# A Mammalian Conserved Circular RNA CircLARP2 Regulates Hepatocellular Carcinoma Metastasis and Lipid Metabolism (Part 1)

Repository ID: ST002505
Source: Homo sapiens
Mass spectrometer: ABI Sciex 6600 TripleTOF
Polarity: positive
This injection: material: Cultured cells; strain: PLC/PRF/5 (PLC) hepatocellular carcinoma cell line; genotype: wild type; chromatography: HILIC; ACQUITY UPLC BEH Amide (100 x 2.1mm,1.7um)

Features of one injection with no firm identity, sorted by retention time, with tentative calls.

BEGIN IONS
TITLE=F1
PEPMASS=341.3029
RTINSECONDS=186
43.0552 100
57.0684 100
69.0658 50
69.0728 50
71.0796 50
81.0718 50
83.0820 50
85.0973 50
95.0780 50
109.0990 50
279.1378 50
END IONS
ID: Best ion formula, uncertain: C21H41O3+. Possibly formed in the source. Much of the strong signal is not assigned to this ion.

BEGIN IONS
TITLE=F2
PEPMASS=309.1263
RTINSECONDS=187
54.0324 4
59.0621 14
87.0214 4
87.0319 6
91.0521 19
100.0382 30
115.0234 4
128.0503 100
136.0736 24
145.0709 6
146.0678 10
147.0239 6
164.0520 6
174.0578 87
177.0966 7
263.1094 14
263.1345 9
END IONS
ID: Likely benzylpenilloic acid, CC1(C)SC(CNC(=O)Cc2ccccc2)NC1C(=O)O (C15H20N2O3S, [M+H]+).
Candidates for C15H20N2O3S [M+H]+, with the chance of each: 76% benzylpenilloic acid, CC1(C)SC(CNC(=O)Cc2ccccc2)NC1C(=O)O | 24% other
Peak formulas, by exact mass: m/z 54.0324 C3H4N+ | m/z 100.0382 C4H6NO2+ | m/z 128.0503 C9H6N+ | m/z 164.0520 C9H10NS+ | m/z 174.0578 C7H12NO2S+ (piece *CC1NC(C(=O)O)C(C)(C)S1)

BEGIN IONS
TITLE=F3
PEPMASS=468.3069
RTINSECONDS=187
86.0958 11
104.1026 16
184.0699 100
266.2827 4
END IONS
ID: Composition C22H47NO7P+; not identified further. A better scan would help confirm this.

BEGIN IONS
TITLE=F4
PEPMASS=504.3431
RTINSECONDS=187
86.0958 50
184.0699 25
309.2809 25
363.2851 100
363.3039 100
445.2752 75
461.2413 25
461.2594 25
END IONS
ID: Composition C26H51NO6P+; not identified further. This ion alone may not settle the call.

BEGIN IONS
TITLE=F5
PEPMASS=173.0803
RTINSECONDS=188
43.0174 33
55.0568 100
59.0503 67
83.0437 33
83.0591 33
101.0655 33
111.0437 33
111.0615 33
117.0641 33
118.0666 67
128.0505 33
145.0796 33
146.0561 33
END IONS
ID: Composition C8H13O4+; not identified further. A better scan would help confirm this. Much of the strong signal is not assigned to this ion.

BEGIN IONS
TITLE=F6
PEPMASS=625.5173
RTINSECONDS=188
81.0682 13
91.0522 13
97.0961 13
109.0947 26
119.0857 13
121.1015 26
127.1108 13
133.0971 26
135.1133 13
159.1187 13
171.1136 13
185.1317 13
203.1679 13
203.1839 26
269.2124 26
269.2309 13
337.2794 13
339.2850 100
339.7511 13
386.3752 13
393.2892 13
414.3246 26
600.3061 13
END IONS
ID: Best ion formula, uncertain: C41H69O4+. A better scan would help confirm this.

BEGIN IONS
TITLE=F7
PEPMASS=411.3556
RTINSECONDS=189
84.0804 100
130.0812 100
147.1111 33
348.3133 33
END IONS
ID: A weak lead: FA 18:1 amide of lysine, C24H46N2O3, [M+H]+.
Peak formulas, by exact mass: m/z 84.0804 C5H10N+ | m/z 147.1111 C6H15N2O2+

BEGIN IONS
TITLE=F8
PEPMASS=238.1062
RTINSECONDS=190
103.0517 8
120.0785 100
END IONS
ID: Composition C12H16NO4+; not identified further. Class: Carboxylic acids and derivatives. A better scan would help confirm this.

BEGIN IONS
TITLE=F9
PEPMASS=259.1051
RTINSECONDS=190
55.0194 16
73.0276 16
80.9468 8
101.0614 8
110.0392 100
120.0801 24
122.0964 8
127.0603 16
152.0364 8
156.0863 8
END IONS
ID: Best ion formula, uncertain: C9H15N4O5+. Much of the strong signal is not assigned to this ion.

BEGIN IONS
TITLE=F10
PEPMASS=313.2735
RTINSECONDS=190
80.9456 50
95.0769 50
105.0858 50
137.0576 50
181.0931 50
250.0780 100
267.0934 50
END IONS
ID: Best ion formula, uncertain: C19H37O3+. A better scan would help confirm this. Much of the strong signal is not assigned to this ion.

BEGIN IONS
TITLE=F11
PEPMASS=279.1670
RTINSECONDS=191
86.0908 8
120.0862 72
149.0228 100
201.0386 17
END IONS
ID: Ion C15H23N2O3+, likely [M+H]+ of C15H22N2O3; structure open. A better scan would help confirm this.
Peak formulas, by exact mass: m/z 149.0228 C8H5O3+

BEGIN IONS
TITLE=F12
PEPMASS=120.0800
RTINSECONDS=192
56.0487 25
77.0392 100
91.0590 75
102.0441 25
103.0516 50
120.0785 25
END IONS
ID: Composition C8H10N+; not identified further. Possibly formed in the source.

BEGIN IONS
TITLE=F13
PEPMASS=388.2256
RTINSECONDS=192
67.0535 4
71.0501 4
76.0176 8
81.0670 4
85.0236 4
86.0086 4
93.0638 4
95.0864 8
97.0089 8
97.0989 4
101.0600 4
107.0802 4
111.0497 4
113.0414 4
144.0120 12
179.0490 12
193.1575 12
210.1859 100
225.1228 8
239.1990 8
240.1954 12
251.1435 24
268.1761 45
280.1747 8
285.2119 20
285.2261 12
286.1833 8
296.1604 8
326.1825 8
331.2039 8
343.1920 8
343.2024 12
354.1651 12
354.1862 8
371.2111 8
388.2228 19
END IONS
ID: Losses from the precursor: CH3NO to 343.2024. By mass alone: 95.0864 C7H11+. Candidate ion formulas, none certain: C18H34N3O4S+ 0.11. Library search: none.

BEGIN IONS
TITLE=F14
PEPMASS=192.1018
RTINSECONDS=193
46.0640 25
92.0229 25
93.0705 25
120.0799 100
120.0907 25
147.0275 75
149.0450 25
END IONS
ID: Best ion formula, uncertain: C11H14NO2+. A better scan would help confirm this.
Peak formulas, by exact mass: m/z 46.0640 C2H8N+ | m/z 93.0705 C7H9+ loss of C4H5NO2 | m/z 120.0799 C8H10N+ loss of C3H4O2

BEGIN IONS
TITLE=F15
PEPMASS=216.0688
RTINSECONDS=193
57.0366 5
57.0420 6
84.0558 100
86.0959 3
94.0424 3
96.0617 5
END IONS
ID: Candidate ion formulas, none certain: C9H14NO3S+ 0.73. The first would be C9H13NO3S as [M+H]+. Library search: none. The spectrum may be mixed.

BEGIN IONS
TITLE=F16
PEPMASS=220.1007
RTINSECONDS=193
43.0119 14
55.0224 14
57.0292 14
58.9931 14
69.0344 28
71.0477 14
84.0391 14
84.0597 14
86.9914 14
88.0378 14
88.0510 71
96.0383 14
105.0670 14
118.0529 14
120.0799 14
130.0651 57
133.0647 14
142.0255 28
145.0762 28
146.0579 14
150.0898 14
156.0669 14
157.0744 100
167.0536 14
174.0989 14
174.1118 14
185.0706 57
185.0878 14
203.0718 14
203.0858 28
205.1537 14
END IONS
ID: By mass alone: 88.0378 C3H6NO2+, 69.0344 C4H5O+. Formula: undetermined. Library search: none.
